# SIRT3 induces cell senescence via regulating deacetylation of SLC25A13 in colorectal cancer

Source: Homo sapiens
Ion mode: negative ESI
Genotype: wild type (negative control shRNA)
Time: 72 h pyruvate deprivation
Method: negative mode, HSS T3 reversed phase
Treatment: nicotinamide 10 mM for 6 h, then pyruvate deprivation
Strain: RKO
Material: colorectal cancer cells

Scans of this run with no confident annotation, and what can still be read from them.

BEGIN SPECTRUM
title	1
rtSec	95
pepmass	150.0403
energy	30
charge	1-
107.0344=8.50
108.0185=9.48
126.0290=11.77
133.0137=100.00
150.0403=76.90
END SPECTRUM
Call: Losses from the precursor: NH3 to 133.0137.

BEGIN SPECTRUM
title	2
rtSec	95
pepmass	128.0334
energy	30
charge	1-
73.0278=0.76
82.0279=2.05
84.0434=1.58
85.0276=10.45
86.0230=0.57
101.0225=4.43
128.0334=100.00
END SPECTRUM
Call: Losses from the precursor: HCN to 101.0225, HNCO to 85.0276, CO2 to 84.0434, CH2O2 to 82.0279.

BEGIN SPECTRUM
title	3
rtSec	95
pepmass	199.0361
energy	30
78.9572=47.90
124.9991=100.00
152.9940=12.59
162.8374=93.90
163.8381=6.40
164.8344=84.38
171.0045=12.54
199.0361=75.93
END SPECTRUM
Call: Unassigned. The spectrum may be mixed.

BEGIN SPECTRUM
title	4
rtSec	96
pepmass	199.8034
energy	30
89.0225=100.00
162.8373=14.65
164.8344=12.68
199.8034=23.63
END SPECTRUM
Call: Reads as inorganic or metal-containing ion.

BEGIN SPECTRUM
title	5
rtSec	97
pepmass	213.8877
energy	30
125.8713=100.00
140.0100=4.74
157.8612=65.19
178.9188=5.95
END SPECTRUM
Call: Reads as inorganic or metal-containing ion.

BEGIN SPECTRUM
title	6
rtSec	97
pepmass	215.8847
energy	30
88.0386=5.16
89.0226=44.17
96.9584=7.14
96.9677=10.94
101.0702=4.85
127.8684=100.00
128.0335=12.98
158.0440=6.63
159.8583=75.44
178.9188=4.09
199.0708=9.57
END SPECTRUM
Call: Reads as inorganic or metal-containing ion.

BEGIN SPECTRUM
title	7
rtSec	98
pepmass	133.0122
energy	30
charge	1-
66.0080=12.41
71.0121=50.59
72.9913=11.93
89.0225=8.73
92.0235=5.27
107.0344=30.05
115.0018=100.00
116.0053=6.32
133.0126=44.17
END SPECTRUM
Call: Losses from the precursor: H2O to 115.0018, C2H4O2 to 72.9913.

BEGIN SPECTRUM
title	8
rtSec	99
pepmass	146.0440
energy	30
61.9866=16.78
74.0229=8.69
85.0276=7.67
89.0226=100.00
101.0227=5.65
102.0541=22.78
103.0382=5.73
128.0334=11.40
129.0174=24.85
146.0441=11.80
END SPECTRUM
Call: Losses from the precursor: NH3 to 129.0174, H2O to 128.0334, CO2 to 102.0541.

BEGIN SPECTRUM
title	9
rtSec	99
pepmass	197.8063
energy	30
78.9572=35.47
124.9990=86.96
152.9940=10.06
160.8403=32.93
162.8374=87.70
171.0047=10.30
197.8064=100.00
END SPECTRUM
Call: Reads as inorganic or metal-containing ion.

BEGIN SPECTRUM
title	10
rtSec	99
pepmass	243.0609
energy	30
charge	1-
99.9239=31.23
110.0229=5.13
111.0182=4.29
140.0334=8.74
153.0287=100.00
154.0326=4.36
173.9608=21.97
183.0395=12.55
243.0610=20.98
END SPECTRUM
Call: Composition C9H11N2O6-; not identified further. Class: Nucleoside and nucleotide analogues. A better scan would help confirm this.
Peak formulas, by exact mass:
243.0610: precursor
183.0395: C7H7N2O4- (loss of C2H4O2)
153.0287: C6H5N2O3- (loss of C3H6O3)
140.0334: C6H6NO3- (loss of C3H5NO3)

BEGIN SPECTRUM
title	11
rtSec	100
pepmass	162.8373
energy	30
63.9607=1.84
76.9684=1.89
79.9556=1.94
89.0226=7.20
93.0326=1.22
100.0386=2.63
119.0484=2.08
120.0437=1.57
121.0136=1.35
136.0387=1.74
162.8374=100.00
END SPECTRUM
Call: Reads as inorganic or metal-containing ion. A better scan would help confirm this.

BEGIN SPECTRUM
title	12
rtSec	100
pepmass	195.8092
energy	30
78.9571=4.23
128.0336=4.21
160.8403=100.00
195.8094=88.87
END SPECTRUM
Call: Reads as inorganic or metal-containing ion.

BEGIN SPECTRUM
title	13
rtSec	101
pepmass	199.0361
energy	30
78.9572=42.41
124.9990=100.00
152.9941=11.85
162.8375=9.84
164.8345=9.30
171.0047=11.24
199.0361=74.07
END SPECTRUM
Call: Losses from the precursor: C2H4 to 171.0047, C2H6O to 152.9941.

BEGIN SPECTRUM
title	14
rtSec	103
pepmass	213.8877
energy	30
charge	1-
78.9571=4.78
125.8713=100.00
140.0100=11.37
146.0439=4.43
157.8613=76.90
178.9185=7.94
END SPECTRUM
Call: Reads as inorganic or metal-containing ion.

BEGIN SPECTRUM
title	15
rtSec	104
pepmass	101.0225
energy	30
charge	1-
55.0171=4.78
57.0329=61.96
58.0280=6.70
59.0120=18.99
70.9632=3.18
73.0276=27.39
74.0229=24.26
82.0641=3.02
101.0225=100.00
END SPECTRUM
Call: Losses from the precursor: CO to 73.0276, C2H2O to 59.0120, CO2 to 57.0329.

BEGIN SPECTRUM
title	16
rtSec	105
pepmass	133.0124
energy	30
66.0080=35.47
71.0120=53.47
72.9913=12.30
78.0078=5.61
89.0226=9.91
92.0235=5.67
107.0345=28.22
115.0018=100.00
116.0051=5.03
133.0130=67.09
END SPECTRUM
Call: Losses from the precursor: H2O to 115.0018, C2H4O2 to 72.9913.

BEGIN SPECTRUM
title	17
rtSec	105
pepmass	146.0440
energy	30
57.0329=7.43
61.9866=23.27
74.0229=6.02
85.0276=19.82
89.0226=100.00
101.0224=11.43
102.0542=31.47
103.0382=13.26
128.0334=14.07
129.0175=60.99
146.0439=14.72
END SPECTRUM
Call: Losses from the precursor: NH3 to 129.0175, H2O to 128.0334, HNCO to 103.0382, CO2 to 102.0542.

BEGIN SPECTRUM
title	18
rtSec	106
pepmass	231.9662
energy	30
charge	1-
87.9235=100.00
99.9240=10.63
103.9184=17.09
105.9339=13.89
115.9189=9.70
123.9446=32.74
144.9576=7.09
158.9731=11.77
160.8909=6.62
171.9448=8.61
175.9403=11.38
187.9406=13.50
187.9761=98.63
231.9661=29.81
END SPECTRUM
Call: Reads as inorganic or metal-containing ion.

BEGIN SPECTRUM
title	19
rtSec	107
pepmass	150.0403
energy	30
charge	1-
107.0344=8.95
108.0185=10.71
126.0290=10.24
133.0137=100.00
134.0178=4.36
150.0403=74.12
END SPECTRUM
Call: Losses from the precursor: NH3 to 133.0137.

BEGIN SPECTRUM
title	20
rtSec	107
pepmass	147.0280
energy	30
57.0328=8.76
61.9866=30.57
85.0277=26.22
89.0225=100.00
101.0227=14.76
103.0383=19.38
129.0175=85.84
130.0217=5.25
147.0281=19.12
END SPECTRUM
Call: Composition C5H7O5-; not identified further. Some main peaks are unassigned, so the spectrum may be mixed. The spectrum may be mixed.

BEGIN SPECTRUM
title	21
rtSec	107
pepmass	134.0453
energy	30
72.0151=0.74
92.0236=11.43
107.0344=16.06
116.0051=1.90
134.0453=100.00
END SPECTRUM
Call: Composition C4H8NO4-; not identified further. A better scan would help confirm this.
Peak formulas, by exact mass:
134.0453: precursor
107.0344: C3H7O4- (loss of HCN)

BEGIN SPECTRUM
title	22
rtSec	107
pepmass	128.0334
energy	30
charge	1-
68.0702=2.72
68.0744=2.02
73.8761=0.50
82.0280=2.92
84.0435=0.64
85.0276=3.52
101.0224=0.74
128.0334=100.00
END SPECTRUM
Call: Losses from the precursor: HCN to 101.0224, HNCO to 85.0276, CO2 to 84.0435, CH2O2 to 82.0280.

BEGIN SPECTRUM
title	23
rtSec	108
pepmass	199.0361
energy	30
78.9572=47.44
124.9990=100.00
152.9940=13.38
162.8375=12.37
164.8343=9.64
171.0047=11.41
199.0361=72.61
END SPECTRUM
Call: Best ion formula, uncertain: C5H12O6P-. The call may need more than this one scan. Some main peaks are unassigned, so the spectrum may be mixed.

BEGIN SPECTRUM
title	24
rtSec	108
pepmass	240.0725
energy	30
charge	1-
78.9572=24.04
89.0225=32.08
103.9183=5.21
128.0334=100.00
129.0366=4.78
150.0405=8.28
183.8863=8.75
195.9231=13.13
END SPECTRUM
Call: Unassigned.

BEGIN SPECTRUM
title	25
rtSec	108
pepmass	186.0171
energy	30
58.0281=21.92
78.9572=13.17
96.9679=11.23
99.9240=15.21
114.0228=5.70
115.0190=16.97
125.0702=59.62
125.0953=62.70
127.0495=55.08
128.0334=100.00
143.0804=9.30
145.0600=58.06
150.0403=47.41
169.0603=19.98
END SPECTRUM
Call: Losses from the precursor: HCl to 150.0403.

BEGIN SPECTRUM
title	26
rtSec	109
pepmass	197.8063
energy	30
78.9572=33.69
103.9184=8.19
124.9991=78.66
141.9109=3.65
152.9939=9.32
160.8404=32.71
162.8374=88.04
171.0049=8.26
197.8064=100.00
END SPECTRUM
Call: Reads as inorganic or metal-containing ion.

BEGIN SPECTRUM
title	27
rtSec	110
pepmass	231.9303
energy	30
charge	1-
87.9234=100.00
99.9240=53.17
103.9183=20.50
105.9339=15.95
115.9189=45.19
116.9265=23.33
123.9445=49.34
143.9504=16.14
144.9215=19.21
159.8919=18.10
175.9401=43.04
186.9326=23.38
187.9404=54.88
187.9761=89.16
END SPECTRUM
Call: Reads as inorganic or metal-containing ion.

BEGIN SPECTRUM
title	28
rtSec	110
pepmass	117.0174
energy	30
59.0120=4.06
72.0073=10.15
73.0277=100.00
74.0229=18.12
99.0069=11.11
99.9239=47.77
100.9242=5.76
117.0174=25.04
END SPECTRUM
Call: Losses from the precursor: CO2 to 73.0277. The spectrum may be mixed.

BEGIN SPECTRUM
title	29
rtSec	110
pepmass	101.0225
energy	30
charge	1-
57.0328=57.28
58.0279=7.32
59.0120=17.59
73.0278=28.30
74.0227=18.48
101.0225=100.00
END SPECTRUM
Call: Losses from the precursor: CO to 73.0278, C2H2O to 59.0120, CO2 to 57.0328.
